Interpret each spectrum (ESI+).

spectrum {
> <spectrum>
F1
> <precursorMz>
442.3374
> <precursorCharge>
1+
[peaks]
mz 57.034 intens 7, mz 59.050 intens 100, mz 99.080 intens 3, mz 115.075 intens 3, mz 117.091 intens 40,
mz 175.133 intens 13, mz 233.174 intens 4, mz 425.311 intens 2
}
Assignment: Likely PPG (7), CC(O)COC(C)COC(C)COC(C)COC(C)COC(C)COC(C)CO (C21H44O8, [M+NH4]+). Observed at 4.2 min.
Candidates for C21H44O8 [M+NH4]+, with the chance of each: 0.86 PPG (7), CC(O)COC(C)COC(C)COC(C)COC(C)COC(C)COC(C)CO; 0.03 CC(O)COCC(C)OCC(C)OCC(C)OCC(C)OCC(C)OCC(C)O; 0.11 other
Fragment ions: 57.034 = C3H5O+; 59.050 = C3H7O+; 117.091 = C6H13O2+; 175.133 = C9H19O3+

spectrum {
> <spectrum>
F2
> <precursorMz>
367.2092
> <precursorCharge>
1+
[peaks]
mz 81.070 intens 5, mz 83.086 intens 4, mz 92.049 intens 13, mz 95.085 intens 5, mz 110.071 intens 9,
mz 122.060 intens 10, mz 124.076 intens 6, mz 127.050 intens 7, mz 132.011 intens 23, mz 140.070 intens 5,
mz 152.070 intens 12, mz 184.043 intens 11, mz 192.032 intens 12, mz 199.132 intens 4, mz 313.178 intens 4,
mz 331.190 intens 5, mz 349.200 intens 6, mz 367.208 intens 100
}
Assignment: Precursor loses H2O to 349.200, 3 H2O to 313.178. Fragments with one fitting formula: 152.070 C8H10NO2+, 140.070 C7H10NO2+, 127.050 C5H7N2O2+, 124.076 C7H10NO+, 122.060 C7H8NO+, 110.071 C5H8N3+, 95.085 C7H11+, 92.049 C6H6N+, 83.086 C6H11+, 81.070 C6H9+. Observed at 4.0 min.

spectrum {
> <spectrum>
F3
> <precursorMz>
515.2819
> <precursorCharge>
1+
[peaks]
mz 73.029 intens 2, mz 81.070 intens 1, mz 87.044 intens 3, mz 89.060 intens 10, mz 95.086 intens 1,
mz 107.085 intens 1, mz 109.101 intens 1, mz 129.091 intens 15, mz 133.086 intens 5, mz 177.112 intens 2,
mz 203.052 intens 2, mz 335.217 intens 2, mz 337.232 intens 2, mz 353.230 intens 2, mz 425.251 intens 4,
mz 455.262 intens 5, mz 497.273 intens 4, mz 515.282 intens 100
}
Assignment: Likely formula C24H44O10 ([M+Na]+, ion C24H44NaO10+). This ion alone may not settle the call. Observed at 4.0 min.
Fragment ions: 73.029 = C3H5O2+; 81.070 = C6H9+; 87.044 = C4H7O2+; 89.060 = C4H9O2+; 95.086 = C7H11+; 107.085 = C8H11+; 109.101 = C8H13+; 129.091 = C7H13O2+; 177.112 = C8H17O4+; 203.052 = C6H12NaO6+; 353.230 = C18H34NaO5+; 425.251 = C21H38NaO7+ (C3H6O3 lost); 455.262 = C22H40NaO8+ (C2H4O2 lost); 497.273 = C24H42NaO9+ (H2O lost); 515.282 = C24H44NaO10+ precursor

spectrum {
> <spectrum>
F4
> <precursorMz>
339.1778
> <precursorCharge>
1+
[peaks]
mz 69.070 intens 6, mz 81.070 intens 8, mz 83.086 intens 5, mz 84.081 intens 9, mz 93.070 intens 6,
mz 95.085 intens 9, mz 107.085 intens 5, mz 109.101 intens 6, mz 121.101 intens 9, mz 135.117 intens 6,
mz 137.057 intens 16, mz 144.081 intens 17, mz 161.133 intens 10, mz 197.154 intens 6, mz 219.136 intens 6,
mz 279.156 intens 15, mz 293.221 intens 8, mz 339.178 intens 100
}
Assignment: Precursor loses C2H4O2 to 279.156. Fragments with one fitting formula: 161.133 C12H17+, 144.081 C10H10N+, 135.117 C10H15+, 109.101 C8H13+, 107.085 C8H11+, 95.085 C7H11+, 93.070 C7H9+, 84.081 C5H10N+, 83.086 C6H11+, 81.070 C6H9+, 69.070 C5H9+. Observed at 4.2 min.

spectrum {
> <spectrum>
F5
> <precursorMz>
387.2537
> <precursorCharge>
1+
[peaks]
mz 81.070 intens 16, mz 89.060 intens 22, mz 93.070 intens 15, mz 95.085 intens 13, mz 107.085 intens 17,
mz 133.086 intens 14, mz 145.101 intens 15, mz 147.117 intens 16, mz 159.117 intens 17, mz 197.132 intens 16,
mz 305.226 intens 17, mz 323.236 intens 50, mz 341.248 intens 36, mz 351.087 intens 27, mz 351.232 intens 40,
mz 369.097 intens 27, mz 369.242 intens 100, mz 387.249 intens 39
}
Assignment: Precursor loses H2O to 369.242, CH2O2 to 341.248. Fragments with one fitting formula: 159.117 C12H15+, 147.117 C11H15+, 145.101 C11H13+, 107.085 C8H11+, 95.085 C7H11+, 93.070 C7H9+, 89.060 C4H9O2+, 81.070 C6H9+. Observed at 4.3 min.

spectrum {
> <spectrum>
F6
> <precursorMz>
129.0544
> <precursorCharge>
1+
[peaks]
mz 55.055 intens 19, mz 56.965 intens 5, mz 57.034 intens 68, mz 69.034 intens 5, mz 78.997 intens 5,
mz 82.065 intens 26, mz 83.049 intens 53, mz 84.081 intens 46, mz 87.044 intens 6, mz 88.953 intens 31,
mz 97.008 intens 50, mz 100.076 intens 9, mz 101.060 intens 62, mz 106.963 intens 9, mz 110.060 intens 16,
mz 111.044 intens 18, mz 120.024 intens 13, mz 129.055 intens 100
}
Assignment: Precursor loses H2O to 111.044, CO to 101.060, CH2O2 to 83.049, C2H2O3 to 55.055. Fragments with one fitting formula: 111.044 C6H7O2+, 101.060 C5H9O2+, 87.044 C4H7O2+, 83.049 C5H7O+, 69.034 C4H5O+, 57.034 C3H5O+, 55.055 C4H7+. Observed at 4.1 min.

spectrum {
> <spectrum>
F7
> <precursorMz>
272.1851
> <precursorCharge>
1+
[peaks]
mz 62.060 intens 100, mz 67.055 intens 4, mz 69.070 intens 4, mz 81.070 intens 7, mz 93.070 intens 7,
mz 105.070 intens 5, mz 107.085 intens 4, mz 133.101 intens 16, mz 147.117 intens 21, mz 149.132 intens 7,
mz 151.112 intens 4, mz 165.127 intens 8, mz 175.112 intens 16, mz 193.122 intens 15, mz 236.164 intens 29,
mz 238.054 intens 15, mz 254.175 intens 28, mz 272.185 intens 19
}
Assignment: A weak lead: NAE 12:2;O2, C14H25NO4, [M+H]+. Observed at 4.3 min.
Fragment ions: 62.060 = C2H8NO+; 81.070 = C6H9+; 93.070 = C7H9+; 105.070 = C8H9+; 107.085 = C8H11+; 147.117 = C11H15+; 149.132 = C11H17+; 165.127 = C11H17O+; 175.112 = C12H15O+ (C2H11NO3 lost); 193.122 = C12H17O2+ (C2H9NO2 lost); 236.164 = C14H22NO2+ (2 H2O lost); 254.175 = C14H24NO3+ (H2O lost); 272.185 = C14H26NO4+ precursor

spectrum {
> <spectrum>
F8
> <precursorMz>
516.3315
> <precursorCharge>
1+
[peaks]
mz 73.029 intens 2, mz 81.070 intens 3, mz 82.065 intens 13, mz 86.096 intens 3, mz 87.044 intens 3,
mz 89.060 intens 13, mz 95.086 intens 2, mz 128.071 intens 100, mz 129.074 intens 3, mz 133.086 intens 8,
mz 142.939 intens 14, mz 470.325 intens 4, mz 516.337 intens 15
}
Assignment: Best ion formula, uncertain: C30H46NO6+. This ion alone may not settle the call. Observed at 4.3 min.
Fragment ions: 82.065 = C5H8N+; 128.071 = C6H10NO2+; 470.325 = C29H44NO4+ (CH2O2 lost); 516.337 = C30H46NO6+ precursor

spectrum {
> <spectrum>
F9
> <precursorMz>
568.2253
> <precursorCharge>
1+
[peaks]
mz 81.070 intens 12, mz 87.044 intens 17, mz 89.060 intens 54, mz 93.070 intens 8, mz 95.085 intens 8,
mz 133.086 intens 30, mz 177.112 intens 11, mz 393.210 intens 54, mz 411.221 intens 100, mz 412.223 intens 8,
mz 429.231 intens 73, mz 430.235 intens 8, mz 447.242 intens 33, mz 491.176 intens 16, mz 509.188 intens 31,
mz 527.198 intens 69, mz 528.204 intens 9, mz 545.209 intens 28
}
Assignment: Fragments with one fitting formula: 95.085 C7H11+, 93.070 C7H9+, 89.060 C4H9O2+, 87.044 C4H7O2+, 81.070 C6H9+. Observed at 4.2 min.

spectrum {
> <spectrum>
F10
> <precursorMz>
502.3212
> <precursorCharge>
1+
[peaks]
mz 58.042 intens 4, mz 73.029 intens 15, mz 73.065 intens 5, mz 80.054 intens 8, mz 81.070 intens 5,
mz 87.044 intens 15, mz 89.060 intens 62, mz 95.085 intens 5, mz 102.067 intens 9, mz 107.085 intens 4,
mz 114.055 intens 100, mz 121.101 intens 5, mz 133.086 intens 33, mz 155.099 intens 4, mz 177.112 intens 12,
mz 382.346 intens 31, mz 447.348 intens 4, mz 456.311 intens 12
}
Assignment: Fragments with one fitting formula: 114.055 C5H8NO2+, 95.085 C7H11+, 89.060 C4H9O2+, 87.044 C4H7O2+, 81.070 C6H9+, 73.065 C4H9O+, 73.029 C3H5O2+. Observed at 4.1 min.

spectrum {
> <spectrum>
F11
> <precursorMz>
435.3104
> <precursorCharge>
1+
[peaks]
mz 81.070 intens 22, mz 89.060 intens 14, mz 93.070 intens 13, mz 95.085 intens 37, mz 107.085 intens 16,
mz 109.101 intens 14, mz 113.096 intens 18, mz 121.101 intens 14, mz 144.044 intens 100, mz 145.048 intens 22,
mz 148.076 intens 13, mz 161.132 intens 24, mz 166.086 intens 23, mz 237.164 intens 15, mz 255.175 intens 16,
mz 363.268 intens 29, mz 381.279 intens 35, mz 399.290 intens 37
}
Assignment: Best ion formula, uncertain: C26H43O5+. A better scan would help confirm this. Observed at 4.2 min.
Fragment ions: 81.070 = C6H9+; 93.070 = C7H9+; 95.085 = C7H11+; 107.085 = C8H11+; 109.101 = C8H13+; 113.096 = C7H13O+; 161.132 = C12H17+; 237.164 = C18H21+; 363.268 = C26H35O+ (H8O4 lost); 381.279 = C26H37O2+ (3 H2O lost); 399.290 = C26H39O3+ (2 H2O lost)

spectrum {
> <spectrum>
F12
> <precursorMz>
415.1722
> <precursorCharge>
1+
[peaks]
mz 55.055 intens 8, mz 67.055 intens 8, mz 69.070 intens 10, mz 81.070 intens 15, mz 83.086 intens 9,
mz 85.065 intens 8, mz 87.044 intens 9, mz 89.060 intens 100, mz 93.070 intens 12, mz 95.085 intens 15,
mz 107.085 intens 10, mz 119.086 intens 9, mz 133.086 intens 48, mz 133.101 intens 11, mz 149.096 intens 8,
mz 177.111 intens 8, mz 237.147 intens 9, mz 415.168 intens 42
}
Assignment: Likely formula C21H28O7 ([M+Na]+, ion C21H28NaO7+). A better scan would help confirm this. Observed at 4.2 min.
Candidates for C21H28O7 [M+Na]+, with the chance of each: 0.13 CC(=CCOc1c(CCC(=O)O)c(O)cc2occc12)CCC(O)C(C)(C)O; 0.11 COc1cc2ccc(=O)oc2c(OC)c1OCC=C(C)CCC(O)C(C)(C)O (in silico); 0.05 Altissimacoumarin C, COc1cc2ccc(=O)oc2c(OC)c1OCC(O)C(C)(O)CCC=C(C)C; 0.71 other
Fragment ions: 55.055 = C4H7+; 67.055 = C5H7+; 69.070 = C5H9+; 81.070 = C6H9+; 83.086 = C6H11+; 85.065 = C5H9O+; 87.044 = C4H7O2+; 89.060 = C4H9O2+; 93.070 = C7H9+; 95.085 = C7H11+; 107.085 = C8H11+; 119.086 = C9H11+; 149.096 = C10H13O+; 237.147 = C12H22NaO3+; 415.168 = C21H28NaO7+ precursor

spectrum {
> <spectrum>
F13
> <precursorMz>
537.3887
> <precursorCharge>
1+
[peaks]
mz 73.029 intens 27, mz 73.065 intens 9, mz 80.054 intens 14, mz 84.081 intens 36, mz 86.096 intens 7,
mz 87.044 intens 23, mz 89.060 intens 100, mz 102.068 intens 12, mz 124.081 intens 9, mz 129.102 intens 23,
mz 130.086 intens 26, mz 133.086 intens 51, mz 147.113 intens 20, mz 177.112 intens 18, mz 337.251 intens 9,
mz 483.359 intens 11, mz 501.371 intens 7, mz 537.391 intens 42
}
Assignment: Tentatively Lys-CA, CC(CCC(=O)NC(CCCCN)C(=O)O)C1CCC2C3C(O)CC4CC(O)CCC4(C)C3CC(O)C12C or a related isomer (C30H52N2O6, [M+H]+). Observed at 4.2 min.
Fragment ions: 73.029 = C3H5O2+; 73.065 = C4H9O+; 84.081 = C5H10N+; 86.096 = C5H12N+; 87.044 = C4H7O2+; 129.102 = C6H13N2O+; 130.086 = C6H12NO2+; 147.113 = C6H15N2O2+; 483.359 = C30H47N2O3+ (3 H2O lost); 537.391 = C30H53N2O6+ precursor

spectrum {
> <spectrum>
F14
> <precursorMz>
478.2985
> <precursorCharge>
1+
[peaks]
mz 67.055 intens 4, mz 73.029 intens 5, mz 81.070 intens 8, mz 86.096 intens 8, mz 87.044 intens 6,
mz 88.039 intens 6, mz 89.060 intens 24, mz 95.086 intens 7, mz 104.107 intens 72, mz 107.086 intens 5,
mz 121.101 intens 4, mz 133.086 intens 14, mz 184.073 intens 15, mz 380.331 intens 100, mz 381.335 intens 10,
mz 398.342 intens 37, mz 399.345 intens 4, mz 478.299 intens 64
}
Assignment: Likely formula C27H43NO4S ([M+H]+, ion C27H44NO4S+). A better scan would help confirm this. Observed at 4.2 min.
Fragment ions: 67.055 = C5H7+; 73.029 = C3H5O2+; 81.070 = C6H9+; 86.096 = C5H12N+; 87.044 = C4H7O2+; 88.039 = C3H6NO2+; 95.086 = C7H11+; 104.107 = C5H14NO+; 107.086 = C8H11+; 184.073 = C9H12O4+•; 380.331 = C27H42N+ (H2O4S lost); 398.342 = C27H44NO+ (SO3 lost); 478.299 = C27H44NO4S+ precursor

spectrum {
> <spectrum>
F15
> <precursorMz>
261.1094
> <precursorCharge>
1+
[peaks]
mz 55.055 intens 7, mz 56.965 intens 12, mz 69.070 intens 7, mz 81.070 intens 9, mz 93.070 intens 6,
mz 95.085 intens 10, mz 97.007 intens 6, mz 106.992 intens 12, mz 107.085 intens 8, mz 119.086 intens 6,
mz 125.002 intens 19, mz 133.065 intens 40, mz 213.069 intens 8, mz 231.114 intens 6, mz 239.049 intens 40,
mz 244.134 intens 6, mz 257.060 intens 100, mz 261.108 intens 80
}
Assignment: Best ion formula, uncertain: C13H18NaO4+. This ion alone may not settle the call. Observed at 4.1 min.

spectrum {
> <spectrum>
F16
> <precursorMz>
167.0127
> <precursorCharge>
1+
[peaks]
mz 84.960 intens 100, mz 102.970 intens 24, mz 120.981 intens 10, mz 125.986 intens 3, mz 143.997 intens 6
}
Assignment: Likely inorganic or metal-containing ion. Observed at 4.3 min.

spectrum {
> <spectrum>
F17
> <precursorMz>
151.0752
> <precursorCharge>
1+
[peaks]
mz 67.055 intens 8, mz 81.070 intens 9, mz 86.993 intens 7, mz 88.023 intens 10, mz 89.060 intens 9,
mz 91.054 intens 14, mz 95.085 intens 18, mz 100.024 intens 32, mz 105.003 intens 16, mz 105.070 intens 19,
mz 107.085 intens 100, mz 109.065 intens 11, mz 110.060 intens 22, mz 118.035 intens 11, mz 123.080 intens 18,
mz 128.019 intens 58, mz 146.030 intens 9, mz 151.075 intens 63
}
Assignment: The ion is C9H11O2+. A better scan would help confirm this. Observed at 4.2 min.
Fragment ions: 67.055 = C5H7+ (C4H4O2 lost); 81.070 = C6H9+ (C3H2O2 lost); 91.054 = C7H7+ (C2H4O2 lost); 95.085 = C7H11+ (C2O2 lost); 105.070 = C8H9+ (CH2O2 lost); 107.085 = C8H11+ (CO2 lost); 109.065 = C7H9O+ (C2H2O lost); 123.080 = C8H11O+ (CO lost); 151.075 = C9H11O2+ precursor

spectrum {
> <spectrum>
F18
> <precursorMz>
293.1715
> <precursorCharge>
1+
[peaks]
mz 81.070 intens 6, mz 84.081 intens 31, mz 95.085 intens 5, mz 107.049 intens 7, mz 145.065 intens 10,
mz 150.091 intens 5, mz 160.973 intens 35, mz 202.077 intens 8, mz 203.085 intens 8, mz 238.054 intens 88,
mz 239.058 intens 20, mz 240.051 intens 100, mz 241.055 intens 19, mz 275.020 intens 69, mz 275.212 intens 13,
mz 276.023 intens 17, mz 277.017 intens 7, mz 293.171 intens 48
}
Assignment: Fragments with one fitting formula: 95.085 C7H11+, 84.081 C5H10N+, 81.070 C6H9+. Observed at 4.0 min.

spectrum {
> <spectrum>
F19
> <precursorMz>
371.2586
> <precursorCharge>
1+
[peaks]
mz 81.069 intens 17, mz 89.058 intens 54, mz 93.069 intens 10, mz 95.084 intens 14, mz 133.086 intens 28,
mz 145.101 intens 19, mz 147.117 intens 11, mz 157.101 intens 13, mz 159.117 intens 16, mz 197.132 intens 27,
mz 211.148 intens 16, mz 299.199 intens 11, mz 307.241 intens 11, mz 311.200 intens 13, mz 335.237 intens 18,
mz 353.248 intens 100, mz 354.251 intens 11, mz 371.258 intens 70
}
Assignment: Likely formula C24H38O5 ([M+H-2H2O]+, ion C24H35O3+). Class: Steroids and steroid derivatives. Observed at 4.1 min.
Fragment ions: 145.101 = C11H13+; 147.117 = C11H15+; 157.101 = C12H13+; 159.117 = C12H15+; 197.132 = C15H17+; 211.148 = C16H19+; 307.241 = C23H31+ (CH2O2 + H2O lost); 311.200 = C21H27O2+ (C3H8O lost); 335.237 = C24H31O+ (2 H2O lost); 353.248 = C24H33O2+ (H2O lost); 371.258 = C24H35O3+ precursor

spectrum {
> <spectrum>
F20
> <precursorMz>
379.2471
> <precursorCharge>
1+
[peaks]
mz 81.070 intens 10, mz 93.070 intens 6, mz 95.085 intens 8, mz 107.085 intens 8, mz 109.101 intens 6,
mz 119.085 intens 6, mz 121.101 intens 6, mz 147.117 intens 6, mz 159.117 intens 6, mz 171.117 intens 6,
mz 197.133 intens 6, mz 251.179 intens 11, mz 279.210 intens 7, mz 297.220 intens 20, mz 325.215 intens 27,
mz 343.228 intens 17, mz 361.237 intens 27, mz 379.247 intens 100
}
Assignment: Precursor loses H2O to 361.237, 2 H2O to 343.228, 3 H2O to 325.215. Fragments with one fitting formula: 171.117 C13H15+, 159.117 C12H15+, 147.117 C11H15+, 119.085 C9H11+, 109.101 C8H13+, 107.085 C8H11+, 95.085 C7H11+, 93.070 C7H9+, 81.070 C6H9+. Observed at 4.2 min.

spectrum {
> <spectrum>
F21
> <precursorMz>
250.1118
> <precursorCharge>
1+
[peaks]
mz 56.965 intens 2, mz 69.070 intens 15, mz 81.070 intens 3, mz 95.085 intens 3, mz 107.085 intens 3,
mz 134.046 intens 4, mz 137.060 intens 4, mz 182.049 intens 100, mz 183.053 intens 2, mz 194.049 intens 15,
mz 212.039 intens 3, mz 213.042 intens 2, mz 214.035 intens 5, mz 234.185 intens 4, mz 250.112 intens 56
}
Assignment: Tentatively N-(3-methylbut-2-enyl)-2-methylsulfanyl-7H-purin-6-amine, CSc1nc(NCC=C(C)C)c2[nH]cnc2n1 (C11H15N5S, [M+H]+). Observed at 4.3 min.
Candidates for C11H15N5S [M+H]+, with the chance of each: 0.59 N-(3-methylbut-2-enyl)-2-methylsulfanyl-7H-purin-6-amine, CSc1nc(NCC=C(C)C)c2[nH]cnc2n1; 0.41 other
Fragment ions: 69.070 = C5H9+; 182.049 = C6H8N5S+ (C5H8 lost); 194.049 = C7H8N5S+ (C4H8 lost); 250.112 = C11H16N5S+ precursor

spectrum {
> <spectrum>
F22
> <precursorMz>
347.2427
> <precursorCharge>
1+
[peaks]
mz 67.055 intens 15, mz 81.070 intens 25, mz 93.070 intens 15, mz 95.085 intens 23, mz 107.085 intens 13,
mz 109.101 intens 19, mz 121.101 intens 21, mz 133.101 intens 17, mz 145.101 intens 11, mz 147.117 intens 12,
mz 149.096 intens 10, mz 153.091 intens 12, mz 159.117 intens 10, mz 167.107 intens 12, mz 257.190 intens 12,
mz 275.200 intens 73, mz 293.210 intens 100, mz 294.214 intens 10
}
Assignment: Likely formula C18H34O6 ([M+H]+, ion C18H35O6+). Class: Fatty Acyls. Observed at 4.3 min.
Candidates for C18H34O6 [M+H]+, with the chance of each: 0.30 Phloionic acid, O=C(O)CCCCCCCC(O)C(O)CCCCCCCC(=O)O; 0.70 other
Fragment ions: 67.055 = C5H7+; 81.070 = C6H9+; 93.070 = C7H9+; 95.085 = C7H11+; 107.085 = C8H11+; 109.101 = C8H13+; 145.101 = C11H13+; 147.117 = C11H15+; 149.096 = C10H13O+; 153.091 = C9H13O2+; 159.117 = C12H15+; 167.107 = C10H15O2+; 257.190 = C18H25O+ (H10O5 lost); 275.200 = C18H27O2+ (H8O4 lost); 293.210 = C18H29O3+ (3 H2O lost)

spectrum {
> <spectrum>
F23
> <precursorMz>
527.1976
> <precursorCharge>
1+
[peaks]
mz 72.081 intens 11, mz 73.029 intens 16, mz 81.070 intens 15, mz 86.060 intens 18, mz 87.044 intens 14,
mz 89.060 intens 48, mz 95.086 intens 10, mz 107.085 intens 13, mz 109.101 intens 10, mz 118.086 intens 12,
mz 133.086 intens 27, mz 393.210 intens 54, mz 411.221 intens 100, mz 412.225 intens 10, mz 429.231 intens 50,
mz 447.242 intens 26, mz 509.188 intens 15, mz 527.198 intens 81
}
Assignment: Precursor loses H2O to 509.188, SO3 to 447.242. Fragments with one fitting formula: 118.086 C5H12NO2+, 109.101 C8H13+, 107.085 C8H11+, 95.086 C7H11+, 89.060 C4H9O2+, 87.044 C4H7O2+, 86.060 C4H8NO+, 81.070 C6H9+, 73.029 C3H5O2+, 72.081 C4H10N+. Observed at 4.3 min.

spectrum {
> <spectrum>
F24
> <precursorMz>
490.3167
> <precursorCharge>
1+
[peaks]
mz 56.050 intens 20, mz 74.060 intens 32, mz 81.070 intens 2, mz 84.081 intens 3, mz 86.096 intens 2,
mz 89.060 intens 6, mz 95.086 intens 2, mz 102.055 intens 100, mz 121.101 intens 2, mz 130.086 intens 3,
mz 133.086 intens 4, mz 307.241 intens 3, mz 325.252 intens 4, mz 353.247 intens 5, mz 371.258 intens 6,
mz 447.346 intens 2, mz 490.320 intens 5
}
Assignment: Best ion formula, uncertain: C28H44NO6+. Observed at 4.1 min.
Fragment ions: 56.050 = C3H6N+; 74.060 = C3H8NO+; 102.055 = C4H8NO2+; 325.252 = C23H33O+; 353.247 = C24H33O2+; 371.258 = C24H35O3+; 490.320 = C28H44NO6+ precursor

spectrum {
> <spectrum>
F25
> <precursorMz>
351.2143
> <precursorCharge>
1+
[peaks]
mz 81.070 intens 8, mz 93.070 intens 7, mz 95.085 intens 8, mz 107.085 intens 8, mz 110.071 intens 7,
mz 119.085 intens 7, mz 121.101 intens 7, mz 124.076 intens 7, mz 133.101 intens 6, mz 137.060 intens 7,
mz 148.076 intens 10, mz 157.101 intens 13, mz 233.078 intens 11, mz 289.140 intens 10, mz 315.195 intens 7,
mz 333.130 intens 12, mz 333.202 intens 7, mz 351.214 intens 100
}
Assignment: Fragments with one fitting formula: 157.101 C12H13+, 124.076 C7H10NO+, 119.085 C9H11+, 110.071 C5H8N3+, 107.085 C8H11+, 95.085 C7H11+, 93.070 C7H9+, 81.070 C6H9+. Observed at 4.1 min.

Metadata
Species: Homo sapiens
Acquired on: Q Exactive
Study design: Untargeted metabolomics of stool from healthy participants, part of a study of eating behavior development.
Sample metadata: clinical group: healthy; material: stool; method: C18 RP-UHPLC, Q Exactive, positive mode; extract: ethanol-water (9:1)
Study: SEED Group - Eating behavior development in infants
